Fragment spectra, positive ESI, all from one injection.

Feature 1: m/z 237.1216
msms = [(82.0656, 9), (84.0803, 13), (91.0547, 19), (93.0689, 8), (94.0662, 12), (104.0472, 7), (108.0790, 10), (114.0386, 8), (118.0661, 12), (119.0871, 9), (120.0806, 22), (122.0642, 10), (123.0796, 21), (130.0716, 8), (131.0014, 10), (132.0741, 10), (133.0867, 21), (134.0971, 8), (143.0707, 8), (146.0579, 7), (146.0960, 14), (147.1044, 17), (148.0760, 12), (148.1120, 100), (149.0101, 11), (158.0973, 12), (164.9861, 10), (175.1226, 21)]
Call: Composition C12H17N2O3+; not identified further. This scan alone may not settle the call. Confidence 0.97. Retention 46 s.

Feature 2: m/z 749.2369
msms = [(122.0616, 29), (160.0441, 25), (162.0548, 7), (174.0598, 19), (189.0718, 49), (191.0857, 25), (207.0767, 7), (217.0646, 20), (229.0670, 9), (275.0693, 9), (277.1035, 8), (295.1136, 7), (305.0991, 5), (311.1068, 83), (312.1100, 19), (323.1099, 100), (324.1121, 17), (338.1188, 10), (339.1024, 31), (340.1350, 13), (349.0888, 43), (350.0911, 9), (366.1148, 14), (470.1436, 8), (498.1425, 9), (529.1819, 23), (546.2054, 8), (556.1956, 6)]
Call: Ion C32H41N6O11S2+, likely [M+H]+ of C32H40N6O11S2; structure open. Confidence 0.89. Retention 213 s.
Possible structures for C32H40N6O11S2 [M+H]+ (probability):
  CC1(C)SC(C(NC(=O)C(NC(=O)C(NC(=O)C(N)c2ccc(O)cc2)C2NC(C(=O)O)C(C)(C)S2)c2ccc(O)cc2)C(=O)O)NC1C(=O)O (0.35)
  CC1(C)SC(CNC(=O)C(NC(=O)C(NC(=O)C(NC(=O)O)c2ccc(O)cc2)C2NC(C(=O)O)C(C)(C)S2)c2ccc(O)cc2)NC1C(=O)O (in silico) (0.06)
  CC1(C)SC(CN(C(=O)O)C(=O)C(NC(=O)C(NC(=O)C(N)c2ccc(O)cc2)C2NC(C(=O)O)C(C)(C)S2)c2ccc(O)cc2)NC1C(=O)O (in silico) (0.03)
  something else (0.56)

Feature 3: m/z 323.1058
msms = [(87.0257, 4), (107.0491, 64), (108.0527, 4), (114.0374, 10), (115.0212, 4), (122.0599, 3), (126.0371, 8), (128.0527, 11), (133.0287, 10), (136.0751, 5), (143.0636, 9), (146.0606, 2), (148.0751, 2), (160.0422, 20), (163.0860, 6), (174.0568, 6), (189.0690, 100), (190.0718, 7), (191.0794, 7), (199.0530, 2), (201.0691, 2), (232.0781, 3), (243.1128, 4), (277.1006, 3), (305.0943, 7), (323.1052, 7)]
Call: Ion C15H19N2O4S+, likely [M+H]+ of C15H18N2O4S; structure open. This scan alone may not settle the call. Confidence 0.89. Retention 26 s.

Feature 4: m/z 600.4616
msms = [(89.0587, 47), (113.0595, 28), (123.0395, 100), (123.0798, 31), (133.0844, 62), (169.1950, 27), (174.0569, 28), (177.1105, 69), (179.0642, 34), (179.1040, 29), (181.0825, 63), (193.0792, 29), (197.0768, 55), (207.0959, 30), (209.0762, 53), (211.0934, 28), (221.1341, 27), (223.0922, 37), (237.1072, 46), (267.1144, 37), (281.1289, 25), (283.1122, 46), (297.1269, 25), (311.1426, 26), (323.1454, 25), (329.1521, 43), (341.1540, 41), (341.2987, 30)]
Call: Ion formula probably C30H66NO10+. This scan alone may not settle the call. Retention 450 s.

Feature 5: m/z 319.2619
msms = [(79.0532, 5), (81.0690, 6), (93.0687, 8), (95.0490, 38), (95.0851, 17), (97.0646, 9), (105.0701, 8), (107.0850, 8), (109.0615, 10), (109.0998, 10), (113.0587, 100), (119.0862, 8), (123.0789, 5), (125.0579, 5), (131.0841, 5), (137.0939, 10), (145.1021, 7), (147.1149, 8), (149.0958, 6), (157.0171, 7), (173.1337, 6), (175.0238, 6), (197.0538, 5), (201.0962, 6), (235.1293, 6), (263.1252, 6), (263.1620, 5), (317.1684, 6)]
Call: Ion formula probably C21H35O2+. Confidence 0.66. Retention 498 s.
Possible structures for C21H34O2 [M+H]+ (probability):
  3alpha-hydroxy-5alpha-pregnan-20-one, CC(=O)C1CCC2C3CCC4CC(O)CCC4(C)C3CCC12C (0.12)
  something else (0.88)

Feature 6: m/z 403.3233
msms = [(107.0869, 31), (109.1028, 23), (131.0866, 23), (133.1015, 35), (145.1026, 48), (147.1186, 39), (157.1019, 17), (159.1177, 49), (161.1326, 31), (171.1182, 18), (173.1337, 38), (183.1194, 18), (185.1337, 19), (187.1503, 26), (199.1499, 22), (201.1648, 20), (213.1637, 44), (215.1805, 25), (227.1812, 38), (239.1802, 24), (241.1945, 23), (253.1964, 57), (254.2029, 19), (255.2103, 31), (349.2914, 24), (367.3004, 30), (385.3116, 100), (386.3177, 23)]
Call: Losses from the precursor: H2O to 385.3116, 2 H2O to 367.3004, 3 H2O to 349.2914. Ion C26H43O3+, likely [M+H-2H2O]+ of C26H46O5; structure open. This scan alone may not settle the call. Confidence 0.72. Retention 336 s.
Possible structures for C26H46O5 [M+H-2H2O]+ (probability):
  CC(CCC(O)CCO)C1CCC2C3C(O)CC4CC(O)CCC4(C)C3CC(O)C12C (0.09)
  CC(O)C(O)CCC(C)C1CCC2C3C(O)CC4CC(O)CCC4(C)C3CC(O)C12C (0.04)
  CC(CCCC(O)CO)C1CCC2C3C(O)CC4CC(O)CCC4(C)C3CC(O)C12C (in silico) (0.04)
  something else (0.83)

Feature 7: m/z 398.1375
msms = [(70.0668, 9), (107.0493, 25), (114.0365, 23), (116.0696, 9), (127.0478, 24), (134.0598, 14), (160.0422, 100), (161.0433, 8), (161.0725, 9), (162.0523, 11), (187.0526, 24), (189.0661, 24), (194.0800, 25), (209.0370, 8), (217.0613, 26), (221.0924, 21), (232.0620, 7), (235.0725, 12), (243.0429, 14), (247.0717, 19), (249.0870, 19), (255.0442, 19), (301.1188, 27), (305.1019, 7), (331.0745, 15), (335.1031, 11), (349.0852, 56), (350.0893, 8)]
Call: Ion formula probably C17H24N3O6S+. Confidence 0.70. Retention 180 s.
Possible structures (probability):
  COC(=O)C(NC(=O)C(N)c1ccc(O)cc1)C1NC(C(=O)O)C(C)(C)S1 as [M+H]+ (0.30)
  COC1(NC(=O)Cc2ccccc2O)C(=O)N2C(C(=O)O)C(C)(C)SC21 as [M+NH4]+ (0.07)
  COC1(NC(=O)Cc2cccc(O)c2)C(=O)N2C(C(=O)O)C(C)(C)SC21 as [M+NH4]+ (0.03)
  COC1(NC(=O)COc2ccccc2)C(=O)N2C(C(=O)O)C(C)(C)SC21 as [M+NH4]+ (0.03)
  something else (0.57)

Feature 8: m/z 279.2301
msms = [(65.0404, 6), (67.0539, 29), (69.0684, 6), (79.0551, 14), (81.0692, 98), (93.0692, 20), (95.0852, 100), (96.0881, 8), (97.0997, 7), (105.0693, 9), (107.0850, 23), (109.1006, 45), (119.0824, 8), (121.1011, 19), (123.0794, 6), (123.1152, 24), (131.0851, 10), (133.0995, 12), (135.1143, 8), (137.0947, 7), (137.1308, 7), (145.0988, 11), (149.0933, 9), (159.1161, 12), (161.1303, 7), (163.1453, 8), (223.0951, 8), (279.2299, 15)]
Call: Likely the lipid FA 18:3 (C18H30O2, [M+H]+). Confidence 0.81. Retention 483 s.

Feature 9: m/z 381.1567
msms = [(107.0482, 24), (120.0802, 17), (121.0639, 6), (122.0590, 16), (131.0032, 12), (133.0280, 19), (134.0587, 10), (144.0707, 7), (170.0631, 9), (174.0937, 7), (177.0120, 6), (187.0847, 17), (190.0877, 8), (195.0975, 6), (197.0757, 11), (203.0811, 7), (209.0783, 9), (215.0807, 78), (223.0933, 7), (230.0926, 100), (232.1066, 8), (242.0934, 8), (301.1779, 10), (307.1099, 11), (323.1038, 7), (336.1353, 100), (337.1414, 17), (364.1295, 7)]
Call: Losses from the precursor: CH3NO to 336.1353. Ion formula probably C20H21N4O4+. Confidence 0.59. Retention 85 s.
Possible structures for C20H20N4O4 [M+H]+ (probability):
  NC(C(=O)NCCc1cnc(-c2ccc(O)cc2)c(=O)[nH]1)c1ccc(O)cc1 (0.23)
  something else (0.77)

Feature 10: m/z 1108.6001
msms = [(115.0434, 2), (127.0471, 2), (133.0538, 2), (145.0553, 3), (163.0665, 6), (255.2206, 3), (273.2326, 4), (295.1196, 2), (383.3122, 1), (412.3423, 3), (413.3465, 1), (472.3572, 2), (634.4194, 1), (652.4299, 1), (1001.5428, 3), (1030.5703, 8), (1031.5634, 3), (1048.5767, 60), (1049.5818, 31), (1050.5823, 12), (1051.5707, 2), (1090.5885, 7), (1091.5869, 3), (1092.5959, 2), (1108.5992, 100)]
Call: Losses from the precursor: H2O to 1090.5885, C2H4O2 to 1048.5767. Ion formula probably C53H90NO23+. Another ion of the same compound would help confirm this. Confidence 0.51. Retention 256 s.

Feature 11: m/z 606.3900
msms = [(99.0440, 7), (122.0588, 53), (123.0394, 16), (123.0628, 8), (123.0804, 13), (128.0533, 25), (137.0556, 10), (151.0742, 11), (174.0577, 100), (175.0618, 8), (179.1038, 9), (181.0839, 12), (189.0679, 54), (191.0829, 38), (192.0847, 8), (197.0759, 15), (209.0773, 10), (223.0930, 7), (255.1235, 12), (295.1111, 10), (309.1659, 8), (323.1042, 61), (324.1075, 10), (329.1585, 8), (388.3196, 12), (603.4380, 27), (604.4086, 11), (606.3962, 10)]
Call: Ion C33H56N3O5S+, likely [M+H]+ of C33H55N3O5S; structure open. Class: Carboxylic acids and derivatives. Confidence 0.87. Retention 502 s.
Possible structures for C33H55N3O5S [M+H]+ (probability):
  CCCCCCCCCCCCCCCCCC(=O)NC(C(=O)NCC1NC(C(=O)O)C(C)(C)S1)c1ccc(O)cc1 (in silico) (0.14)
  CCCCCCCCCCCCCCCCCC(=O)Oc1ccc(C(N)C(=O)NCC2NC(C(=O)O)C(C)(C)S2)cc1 (in silico) (0.03)
  something else (0.83)

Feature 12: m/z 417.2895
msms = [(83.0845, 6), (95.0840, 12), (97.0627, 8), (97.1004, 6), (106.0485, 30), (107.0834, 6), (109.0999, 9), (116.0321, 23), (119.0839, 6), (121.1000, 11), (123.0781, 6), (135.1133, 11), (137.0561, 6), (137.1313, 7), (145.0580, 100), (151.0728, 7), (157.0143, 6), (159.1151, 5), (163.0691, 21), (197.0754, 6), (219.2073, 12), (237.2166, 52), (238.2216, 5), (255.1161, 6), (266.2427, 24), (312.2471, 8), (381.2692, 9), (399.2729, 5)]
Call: Ion C21H41N2O6+, likely [M+H]+ of C21H40N2O6; structure open. Retention 404 s.

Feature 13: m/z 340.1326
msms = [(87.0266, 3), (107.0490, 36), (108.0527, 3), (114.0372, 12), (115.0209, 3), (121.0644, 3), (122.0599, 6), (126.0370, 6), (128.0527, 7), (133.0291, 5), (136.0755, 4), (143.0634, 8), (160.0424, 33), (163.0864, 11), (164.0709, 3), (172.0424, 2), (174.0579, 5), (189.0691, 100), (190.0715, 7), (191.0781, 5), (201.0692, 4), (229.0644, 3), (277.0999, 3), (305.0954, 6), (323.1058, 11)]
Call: Losses from the precursor: NH3 to 323.1058. Tentatively CC1(C)SC(CNC(=O)C(N)c2ccc(O)cc2)NC1C(=O)O (C15H21N3O4S, [M+H]+). Class: Carboxylic acids and derivatives. Confidence 0.63. Retention 49 s.
Possible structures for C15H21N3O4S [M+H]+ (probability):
  CC1(C)SC(CNC(=O)C(N)c2ccc(O)cc2)NC1C(=O)O (0.63)
  something else (0.37)

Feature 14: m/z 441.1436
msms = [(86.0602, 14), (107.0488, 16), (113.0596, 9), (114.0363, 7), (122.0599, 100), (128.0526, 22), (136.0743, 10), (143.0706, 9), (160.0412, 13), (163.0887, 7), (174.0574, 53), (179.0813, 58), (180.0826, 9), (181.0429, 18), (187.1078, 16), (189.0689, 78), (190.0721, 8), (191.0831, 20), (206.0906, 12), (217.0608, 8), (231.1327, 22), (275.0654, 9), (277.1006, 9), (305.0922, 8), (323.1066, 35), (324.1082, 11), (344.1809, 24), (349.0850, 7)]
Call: Ion C18H25N4O7S+, likely [M+H]+ of C18H24N4O7S; structure open. Class: Carboxylic acids and derivatives. Confidence 0.87. Retention 32 s.

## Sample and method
Sample origin: Homo sapiens
Mass spectrometer: maXis
Study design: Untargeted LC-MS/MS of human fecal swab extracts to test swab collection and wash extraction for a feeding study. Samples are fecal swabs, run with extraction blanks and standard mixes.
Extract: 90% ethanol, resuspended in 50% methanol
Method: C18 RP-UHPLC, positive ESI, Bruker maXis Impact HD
Material: feces (swab extract)
Dataset: feeding study
